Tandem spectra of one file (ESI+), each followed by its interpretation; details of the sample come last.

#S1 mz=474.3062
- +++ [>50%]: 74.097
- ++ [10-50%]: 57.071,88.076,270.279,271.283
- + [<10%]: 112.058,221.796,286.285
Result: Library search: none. Ranked ion formulas (unconfirmed): C24H44NO8+ (54% of fragment height). Under C24H44NO8+: fragment formulas: 270.279 C17H36NO+, 57.071 C4H9+. tR 4.9 min.

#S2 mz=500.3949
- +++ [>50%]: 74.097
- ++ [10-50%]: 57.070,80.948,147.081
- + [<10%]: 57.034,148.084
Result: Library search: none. Ranked ion formulas (unconfirmed): C28H54NO6+ (66% of fragment height). Under C28H54NO6+: fragments: 147.081 C10H11O+, 74.097 C4H12N+, 57.070 C4H9+, 57.034 C3H5O+. tR 5.1 min.

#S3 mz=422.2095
- +++ [>50%]: 378.185 [C22H29KNO2+ (C2H4O lost)]
- ++ [10-50%]: 74.097 [C4H12N+],266.059 [C14H13KNO2+ (C10H20O lost)],342.269
- + [<10%]: 57.070 [C4H9+],81.996,106.065 [C7H8N+],119.073,127.052 [C5H12KO+],132.081 [C9H10N+],146.982,249.171,290.758
Result: Tentatively guineensine, CC(C)CNC(=O)C=CC=CCCCCCCC=Cc1ccc2c(c1)OCO2 or a related isomer (C24H33NO3, [M+K]+). This ion alone may not settle the call. (p = 0.69). tR 5.1 min.

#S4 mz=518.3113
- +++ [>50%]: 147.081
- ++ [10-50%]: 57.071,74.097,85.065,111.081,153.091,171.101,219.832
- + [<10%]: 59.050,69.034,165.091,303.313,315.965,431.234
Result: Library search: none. Ranked ion formulas (unconfirmed): C29H44NO7+ (45% of fragment height). By mass alone: 171.101 C9H15O3+, 111.081 C7H11O+, 74.097 C4H12N+, 69.034 C4H5O+. tR 5.3 min.

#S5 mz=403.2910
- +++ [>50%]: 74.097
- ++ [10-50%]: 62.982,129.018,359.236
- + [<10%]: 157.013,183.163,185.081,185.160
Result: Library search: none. Formula: undetermined. By mass alone: 157.013 C6H5O5+, 129.018 C5H5O4+. tR 5.3 min.

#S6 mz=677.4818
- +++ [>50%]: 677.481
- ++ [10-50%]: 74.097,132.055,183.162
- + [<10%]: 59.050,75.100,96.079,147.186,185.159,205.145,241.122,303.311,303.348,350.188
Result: Ion formula probably C34H70NaO11+. This ion alone may not settle the call. tR 5.5 min.

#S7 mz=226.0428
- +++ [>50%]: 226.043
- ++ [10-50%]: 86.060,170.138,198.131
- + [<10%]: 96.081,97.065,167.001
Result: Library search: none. Formula: undetermined. tR 9.0 min.

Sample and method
Sample origin: Bacillus subtilis
Study design: Bacillus subtilis was exposed to the antibiotics sulfamethoxazole and sulfadimethoxine and the pesticide asulam to look for biotransformation products. Chemical proportionality analysis was used to link parent compounds to their metabolites. Controls without xenobiotic were run alongside.
Sample metadata: treatment: sulfamethoxazole
Project: ChemProp2-Xenobiotic Metabolism
Tags: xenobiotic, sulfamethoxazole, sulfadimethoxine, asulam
